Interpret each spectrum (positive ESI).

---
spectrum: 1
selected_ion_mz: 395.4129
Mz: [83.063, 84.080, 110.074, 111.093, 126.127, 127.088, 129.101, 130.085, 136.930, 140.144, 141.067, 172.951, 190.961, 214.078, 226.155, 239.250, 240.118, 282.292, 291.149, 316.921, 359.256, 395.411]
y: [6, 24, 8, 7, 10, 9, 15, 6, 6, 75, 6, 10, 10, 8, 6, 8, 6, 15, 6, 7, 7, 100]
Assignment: By mass alone: 140.144 C9H18N+, 126.127 C8H16N+, 111.093 C6H11N2+, 84.080 C5H10N+. Formula: undetermined. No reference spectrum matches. RT 546 s.

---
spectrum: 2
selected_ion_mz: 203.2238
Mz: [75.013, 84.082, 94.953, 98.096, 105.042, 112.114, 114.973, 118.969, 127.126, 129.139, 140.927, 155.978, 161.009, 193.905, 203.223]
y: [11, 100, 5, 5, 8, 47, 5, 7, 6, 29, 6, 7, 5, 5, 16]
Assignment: Likely Spermine, NCCCNCCCCNCCCN or a close isomer (C10H26N4, [M+H]+). RT 546 s.
Possible structures for C10H26N4 [M+H]+ (probability): Spermine, NCCCNCCCCNCCCN (0.42) | something else (0.58)
Peak assignments: m/z 84.082 C5H10N+ (C5H17N3 lost) | m/z 98.096 C6H12N+ (C4H15N3 lost) | m/z 129.139 C7H17N2+ (C3H10N2 lost) | m/z 203.223 C10H27N4+ (precursor)

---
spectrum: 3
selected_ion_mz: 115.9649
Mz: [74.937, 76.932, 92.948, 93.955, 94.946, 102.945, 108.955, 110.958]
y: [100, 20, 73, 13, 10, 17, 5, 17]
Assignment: Likely inorganic or metal-containing ion. RT 547 s.

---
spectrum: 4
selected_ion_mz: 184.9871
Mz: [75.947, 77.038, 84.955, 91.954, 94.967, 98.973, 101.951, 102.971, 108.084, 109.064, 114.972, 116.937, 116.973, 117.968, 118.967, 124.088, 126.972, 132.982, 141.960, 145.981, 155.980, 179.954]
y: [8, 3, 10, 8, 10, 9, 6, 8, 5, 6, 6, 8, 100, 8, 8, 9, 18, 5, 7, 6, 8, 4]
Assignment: Likely inorganic or metal-containing ion. This scan alone may not settle the call. RT 547 s.

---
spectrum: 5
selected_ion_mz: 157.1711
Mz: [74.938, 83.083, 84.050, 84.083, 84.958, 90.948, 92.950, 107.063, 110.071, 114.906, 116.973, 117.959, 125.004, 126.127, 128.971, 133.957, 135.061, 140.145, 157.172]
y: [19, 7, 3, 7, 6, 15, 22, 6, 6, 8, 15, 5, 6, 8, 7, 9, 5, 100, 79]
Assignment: Precursor loses NH3 to 140.145. By mass alone: 140.145 C9H18N+, 126.127 C8H16N+. Tentative formulas, best first: C9H21N2+ 0.28. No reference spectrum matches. RT 548 s.

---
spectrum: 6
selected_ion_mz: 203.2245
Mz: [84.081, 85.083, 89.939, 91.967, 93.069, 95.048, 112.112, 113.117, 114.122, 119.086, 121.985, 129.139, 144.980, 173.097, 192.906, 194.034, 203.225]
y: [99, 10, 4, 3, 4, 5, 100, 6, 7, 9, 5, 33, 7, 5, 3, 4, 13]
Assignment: Ion formula C10H27N4+; adduct and structure open. RT 548 s.
Peak assignments: m/z 84.081 C5H10N+ (C5H17N3 lost) | m/z 93.069 C7H9+ (C3H18N4 lost) | m/z 129.139 C7H17N2+ (C3H10N2 lost) | m/z 203.225 C10H27N4+ (precursor)

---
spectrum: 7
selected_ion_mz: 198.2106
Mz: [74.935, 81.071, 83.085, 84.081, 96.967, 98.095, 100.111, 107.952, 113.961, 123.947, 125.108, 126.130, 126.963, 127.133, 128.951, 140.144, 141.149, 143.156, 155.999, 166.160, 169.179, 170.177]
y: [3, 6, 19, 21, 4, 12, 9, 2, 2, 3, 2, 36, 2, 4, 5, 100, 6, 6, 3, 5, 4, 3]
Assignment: By mass alone: 140.144 C9H18N+. Formula: undetermined. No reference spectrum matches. RT 549 s.

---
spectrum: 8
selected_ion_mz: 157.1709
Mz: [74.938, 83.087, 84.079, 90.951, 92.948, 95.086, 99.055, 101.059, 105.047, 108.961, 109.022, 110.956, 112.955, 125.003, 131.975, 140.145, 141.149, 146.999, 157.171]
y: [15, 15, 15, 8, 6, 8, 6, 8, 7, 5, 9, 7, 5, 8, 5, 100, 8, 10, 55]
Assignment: Tentative composition C9H21N2+. RT 549 s.
Peak assignments: m/z 83.087 C6H11+ (C3H10N2 lost) | m/z 140.145 C9H18N+ (NH3 lost) | m/z 157.171 C9H21N2+ (precursor)

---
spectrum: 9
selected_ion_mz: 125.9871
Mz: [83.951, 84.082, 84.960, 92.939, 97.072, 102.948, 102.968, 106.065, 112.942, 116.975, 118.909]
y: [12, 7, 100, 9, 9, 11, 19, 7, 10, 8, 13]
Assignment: Probably not a sample metabolite as such: iron adduct ion, FeC3H6N2+. This scan alone may not settle the call. RT 550 s.

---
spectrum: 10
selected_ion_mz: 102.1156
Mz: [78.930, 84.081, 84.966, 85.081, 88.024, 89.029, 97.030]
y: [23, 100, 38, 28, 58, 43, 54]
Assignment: Formula: undetermined. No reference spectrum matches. RT 551 s.

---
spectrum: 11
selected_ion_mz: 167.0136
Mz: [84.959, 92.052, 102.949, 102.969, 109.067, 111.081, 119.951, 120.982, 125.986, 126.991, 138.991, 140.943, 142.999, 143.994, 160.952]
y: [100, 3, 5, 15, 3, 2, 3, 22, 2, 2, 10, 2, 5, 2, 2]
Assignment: Likely inorganic or metal-containing ion. RT 553 s.

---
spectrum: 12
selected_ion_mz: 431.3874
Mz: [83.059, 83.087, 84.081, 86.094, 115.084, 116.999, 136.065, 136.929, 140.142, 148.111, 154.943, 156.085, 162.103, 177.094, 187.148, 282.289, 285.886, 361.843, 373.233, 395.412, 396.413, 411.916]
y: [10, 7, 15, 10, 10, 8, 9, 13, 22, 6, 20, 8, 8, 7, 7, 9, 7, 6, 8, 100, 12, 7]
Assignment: Precursor loses HCl to 395.412. By mass alone: 84.081 C5H10N+, 83.087 C6H11+. Formula: undetermined. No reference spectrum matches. RT 553 s.

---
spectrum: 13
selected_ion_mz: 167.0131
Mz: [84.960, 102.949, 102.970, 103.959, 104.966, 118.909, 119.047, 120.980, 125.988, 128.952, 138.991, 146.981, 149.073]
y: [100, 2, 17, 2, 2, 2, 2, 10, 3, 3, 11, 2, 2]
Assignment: Likely inorganic or metal-containing ion. RT 554 s.

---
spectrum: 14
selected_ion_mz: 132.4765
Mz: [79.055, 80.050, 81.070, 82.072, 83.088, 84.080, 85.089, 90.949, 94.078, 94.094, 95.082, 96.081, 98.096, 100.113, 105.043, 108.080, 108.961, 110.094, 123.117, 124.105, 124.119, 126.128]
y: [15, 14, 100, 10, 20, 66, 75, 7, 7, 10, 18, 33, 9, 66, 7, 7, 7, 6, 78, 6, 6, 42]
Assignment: Formula: undetermined. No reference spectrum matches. RT 555 s.

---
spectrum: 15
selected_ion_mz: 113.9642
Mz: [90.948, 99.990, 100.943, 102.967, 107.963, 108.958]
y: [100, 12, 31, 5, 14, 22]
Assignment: Probably not a sample metabolite as such: iron adduct ion, FeC2H4NO+. RT 555 s.

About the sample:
Listed for the study as a whole: Mus musculus, Trypanosoma cruzi
Acquired on: maXis
Preparation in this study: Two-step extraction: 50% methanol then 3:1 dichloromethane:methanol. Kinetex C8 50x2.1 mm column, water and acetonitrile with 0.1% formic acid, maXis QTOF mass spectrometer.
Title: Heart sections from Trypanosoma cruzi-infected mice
